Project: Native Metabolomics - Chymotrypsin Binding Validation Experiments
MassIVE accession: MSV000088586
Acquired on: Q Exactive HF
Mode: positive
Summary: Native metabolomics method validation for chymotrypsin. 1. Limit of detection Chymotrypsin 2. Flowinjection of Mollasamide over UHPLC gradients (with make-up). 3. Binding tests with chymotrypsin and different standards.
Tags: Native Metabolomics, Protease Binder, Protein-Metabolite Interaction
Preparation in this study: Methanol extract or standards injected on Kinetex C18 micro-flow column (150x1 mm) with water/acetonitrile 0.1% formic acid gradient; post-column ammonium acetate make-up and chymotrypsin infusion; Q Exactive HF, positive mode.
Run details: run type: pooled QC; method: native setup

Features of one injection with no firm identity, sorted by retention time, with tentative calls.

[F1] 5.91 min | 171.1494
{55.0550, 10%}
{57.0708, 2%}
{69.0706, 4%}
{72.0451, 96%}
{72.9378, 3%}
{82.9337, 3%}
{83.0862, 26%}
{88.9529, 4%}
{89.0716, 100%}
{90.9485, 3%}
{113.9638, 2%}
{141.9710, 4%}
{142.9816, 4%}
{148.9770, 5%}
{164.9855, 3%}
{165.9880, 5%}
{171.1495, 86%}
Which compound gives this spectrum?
Ion C9H19N2O+, likely [M+H]+ of C9H18N2O; structure open. Confidence 0.89.
Ranked candidates for C9H18N2O [M+H]+: 3-Cyclohexyl-1,1-dimethylurea, CN(C)C(=O)NC1CCCCC1 (23%); none of these (77%)

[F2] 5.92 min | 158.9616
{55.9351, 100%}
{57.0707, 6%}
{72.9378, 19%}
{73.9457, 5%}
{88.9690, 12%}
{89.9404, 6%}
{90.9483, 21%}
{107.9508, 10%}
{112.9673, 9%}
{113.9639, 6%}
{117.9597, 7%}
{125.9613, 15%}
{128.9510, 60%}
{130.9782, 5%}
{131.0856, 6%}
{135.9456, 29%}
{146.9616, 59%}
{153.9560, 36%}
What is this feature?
Likely inorganic or metal-containing ion. Confidence 0.80.

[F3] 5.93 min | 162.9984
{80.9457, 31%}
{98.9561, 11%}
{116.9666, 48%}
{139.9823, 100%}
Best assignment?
Likely inorganic or metal-containing ion. Confidence 0.80.

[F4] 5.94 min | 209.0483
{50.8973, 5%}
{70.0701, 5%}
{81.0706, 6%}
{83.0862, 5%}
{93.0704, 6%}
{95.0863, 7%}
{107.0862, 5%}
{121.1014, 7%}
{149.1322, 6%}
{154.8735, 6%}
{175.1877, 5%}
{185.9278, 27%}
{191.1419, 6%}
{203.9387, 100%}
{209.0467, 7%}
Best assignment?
Likely inorganic or metal-containing ion. Confidence 0.80.

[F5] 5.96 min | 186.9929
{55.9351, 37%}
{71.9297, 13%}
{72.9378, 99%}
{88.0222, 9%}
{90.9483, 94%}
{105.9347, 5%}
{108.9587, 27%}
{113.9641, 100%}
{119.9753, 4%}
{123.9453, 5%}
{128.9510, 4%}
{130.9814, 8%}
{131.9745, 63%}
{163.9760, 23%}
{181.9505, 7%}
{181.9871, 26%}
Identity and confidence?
Likely inorganic or metal-containing ion. Confidence 0.80.

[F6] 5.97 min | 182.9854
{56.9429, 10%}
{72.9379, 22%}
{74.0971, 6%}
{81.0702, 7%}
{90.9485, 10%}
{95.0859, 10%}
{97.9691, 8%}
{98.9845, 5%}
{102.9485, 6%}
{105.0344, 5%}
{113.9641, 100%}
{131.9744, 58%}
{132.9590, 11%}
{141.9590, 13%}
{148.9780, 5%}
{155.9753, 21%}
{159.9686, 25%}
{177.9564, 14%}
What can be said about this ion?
Likely inorganic or metal-containing ion. Confidence 0.80.

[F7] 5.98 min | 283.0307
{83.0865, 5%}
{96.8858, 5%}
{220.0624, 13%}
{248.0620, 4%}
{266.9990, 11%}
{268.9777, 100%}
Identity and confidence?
Likely inorganic or metal-containing ion. A better scan would help confirm this. Confidence 0.78.

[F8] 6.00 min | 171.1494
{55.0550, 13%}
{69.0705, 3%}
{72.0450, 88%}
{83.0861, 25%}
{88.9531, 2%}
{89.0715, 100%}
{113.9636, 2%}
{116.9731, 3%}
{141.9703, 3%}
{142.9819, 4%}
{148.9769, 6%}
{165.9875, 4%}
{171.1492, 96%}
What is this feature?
Ion C9H19N2O+, likely [M+H]+ of C9H18N2O; structure open. Confidence 0.90.
Ranked candidates for C9H18N2O [M+H]+: 3-Cyclohexyl-1,1-dimethylurea, CN(C)C(=O)NC1CCCCC1 (24%); none of these (76%)
